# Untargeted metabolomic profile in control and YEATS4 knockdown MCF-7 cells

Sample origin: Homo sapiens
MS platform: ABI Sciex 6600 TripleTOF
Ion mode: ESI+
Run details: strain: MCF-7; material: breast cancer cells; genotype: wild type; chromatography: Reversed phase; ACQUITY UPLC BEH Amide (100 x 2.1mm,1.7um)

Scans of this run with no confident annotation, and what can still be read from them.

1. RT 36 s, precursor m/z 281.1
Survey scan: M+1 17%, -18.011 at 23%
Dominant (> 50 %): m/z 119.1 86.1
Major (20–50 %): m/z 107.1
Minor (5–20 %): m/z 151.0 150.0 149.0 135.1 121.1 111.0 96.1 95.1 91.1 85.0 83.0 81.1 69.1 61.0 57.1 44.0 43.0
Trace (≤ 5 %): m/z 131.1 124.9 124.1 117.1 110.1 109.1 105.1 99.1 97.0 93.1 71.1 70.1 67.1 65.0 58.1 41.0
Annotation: Tentative composition C13H17N2O5+. The call may need more than this one scan. (p = 0.64).
Ranked candidates for C13H16N2O5 [M+H]+: H-phe-asp-oh, NC(Cc1ccccc1)C(=O)NC(CC(=O)O)C(=O)O (0.40) | something else (0.60)

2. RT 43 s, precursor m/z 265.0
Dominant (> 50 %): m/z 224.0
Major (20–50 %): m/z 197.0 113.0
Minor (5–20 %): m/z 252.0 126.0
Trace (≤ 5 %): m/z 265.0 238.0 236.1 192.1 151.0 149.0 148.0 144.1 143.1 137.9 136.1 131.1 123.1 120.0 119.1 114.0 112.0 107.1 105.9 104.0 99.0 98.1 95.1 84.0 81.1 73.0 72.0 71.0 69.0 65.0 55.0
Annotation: Reads as inorganic or metal-containing ion. (p = 0.80)

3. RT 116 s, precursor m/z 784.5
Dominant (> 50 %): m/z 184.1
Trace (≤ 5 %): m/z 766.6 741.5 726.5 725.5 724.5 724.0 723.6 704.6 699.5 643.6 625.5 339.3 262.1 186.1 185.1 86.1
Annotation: Tentative composition C43H79NO9P+.

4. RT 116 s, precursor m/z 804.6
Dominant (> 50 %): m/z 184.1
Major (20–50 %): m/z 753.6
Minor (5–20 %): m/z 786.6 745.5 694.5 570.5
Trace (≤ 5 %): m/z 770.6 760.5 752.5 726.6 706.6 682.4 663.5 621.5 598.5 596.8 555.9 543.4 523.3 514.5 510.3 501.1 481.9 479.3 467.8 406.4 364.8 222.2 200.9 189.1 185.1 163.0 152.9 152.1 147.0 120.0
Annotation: Tentative composition C45H91NO8P+. This scan alone may not settle the call.

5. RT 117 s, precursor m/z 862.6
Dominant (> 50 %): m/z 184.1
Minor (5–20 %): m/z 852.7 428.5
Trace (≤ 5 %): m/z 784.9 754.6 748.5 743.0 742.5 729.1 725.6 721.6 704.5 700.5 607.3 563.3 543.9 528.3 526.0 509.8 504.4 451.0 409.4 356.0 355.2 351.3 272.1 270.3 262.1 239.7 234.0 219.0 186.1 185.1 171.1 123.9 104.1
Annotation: A weak lead: PS O-43:7, C49H84NO9P, [M+H]+. (p = 0.57)

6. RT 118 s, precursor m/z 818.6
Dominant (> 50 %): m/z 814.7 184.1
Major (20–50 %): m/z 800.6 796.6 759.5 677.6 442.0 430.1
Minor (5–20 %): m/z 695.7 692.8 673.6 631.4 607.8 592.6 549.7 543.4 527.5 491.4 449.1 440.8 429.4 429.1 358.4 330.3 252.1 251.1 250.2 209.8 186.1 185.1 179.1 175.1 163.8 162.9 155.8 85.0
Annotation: Tentative composition C46H91NO8P+. The selected precursor is its M+2 isotope peak.

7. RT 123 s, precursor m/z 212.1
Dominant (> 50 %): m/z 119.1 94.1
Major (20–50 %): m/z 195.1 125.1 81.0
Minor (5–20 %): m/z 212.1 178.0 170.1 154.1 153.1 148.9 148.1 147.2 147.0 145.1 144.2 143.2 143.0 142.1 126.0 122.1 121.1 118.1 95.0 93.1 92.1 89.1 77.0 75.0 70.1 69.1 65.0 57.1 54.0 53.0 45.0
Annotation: Tentative composition C11H18NO3+. The call may need more than this one scan.

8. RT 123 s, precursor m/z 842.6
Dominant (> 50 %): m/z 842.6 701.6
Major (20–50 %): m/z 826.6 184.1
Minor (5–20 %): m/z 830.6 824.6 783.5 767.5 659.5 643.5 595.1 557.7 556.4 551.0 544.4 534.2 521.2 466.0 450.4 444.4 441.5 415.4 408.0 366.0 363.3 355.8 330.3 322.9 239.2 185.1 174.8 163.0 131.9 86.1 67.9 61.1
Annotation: Tentative composition C47H89NO9P+.

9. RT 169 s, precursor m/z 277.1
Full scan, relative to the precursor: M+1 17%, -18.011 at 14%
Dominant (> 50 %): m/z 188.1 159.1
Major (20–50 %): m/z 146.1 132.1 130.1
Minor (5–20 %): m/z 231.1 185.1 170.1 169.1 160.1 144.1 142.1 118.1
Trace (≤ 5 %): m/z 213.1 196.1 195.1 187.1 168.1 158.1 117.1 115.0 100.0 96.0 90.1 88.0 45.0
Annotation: Tentative composition C13H17N4O3+. This scan alone may not settle the call.

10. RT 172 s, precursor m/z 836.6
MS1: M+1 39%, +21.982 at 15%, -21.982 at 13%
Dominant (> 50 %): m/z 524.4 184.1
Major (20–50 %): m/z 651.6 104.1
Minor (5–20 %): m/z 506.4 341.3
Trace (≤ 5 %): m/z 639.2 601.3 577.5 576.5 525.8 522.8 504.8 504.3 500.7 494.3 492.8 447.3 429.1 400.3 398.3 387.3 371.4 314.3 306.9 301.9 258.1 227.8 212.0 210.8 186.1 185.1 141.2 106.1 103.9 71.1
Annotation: Tentative composition C47H83NO9P+. (p = 0.57)

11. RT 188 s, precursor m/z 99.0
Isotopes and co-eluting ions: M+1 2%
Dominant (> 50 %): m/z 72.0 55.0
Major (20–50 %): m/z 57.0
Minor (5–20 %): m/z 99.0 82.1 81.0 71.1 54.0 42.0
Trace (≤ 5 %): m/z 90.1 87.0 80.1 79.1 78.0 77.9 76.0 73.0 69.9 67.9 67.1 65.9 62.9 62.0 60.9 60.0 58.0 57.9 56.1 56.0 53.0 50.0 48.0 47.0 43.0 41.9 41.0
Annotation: Reads as inorganic or metal-containing ion. (p = 0.80)

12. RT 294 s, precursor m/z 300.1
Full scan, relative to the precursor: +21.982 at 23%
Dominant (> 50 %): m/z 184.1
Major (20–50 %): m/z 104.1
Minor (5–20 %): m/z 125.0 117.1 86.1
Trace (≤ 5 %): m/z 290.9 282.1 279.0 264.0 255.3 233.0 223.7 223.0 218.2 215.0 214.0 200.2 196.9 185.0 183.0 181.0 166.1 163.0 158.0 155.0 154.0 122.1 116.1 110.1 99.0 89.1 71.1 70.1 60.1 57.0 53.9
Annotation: Tentative composition C9H23N3O6P+. (p = 0.53).
Ranked candidates for C9H22N3O6P [M+H]+: C[N+](C)(C)CCOP(=O)([O-])OCC(CO)OC(=N)N (in silico) (0.18) | something else (0.82)

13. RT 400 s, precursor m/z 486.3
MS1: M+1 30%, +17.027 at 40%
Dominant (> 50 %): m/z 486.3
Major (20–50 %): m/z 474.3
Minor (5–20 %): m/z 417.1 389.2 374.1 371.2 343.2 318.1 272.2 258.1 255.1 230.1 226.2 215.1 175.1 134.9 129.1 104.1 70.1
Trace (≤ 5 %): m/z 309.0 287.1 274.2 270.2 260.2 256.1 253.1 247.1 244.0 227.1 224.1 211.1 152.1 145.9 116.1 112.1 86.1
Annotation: Tentative composition C21H36N5O8+. The call may need more than this one scan. (p = 0.53)

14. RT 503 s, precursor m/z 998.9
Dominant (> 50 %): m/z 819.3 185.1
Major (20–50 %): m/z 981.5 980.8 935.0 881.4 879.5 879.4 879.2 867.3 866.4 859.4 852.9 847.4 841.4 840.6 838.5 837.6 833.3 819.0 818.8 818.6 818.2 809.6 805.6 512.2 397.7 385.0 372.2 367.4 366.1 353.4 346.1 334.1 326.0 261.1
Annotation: Tentative composition C64H120NO6+.
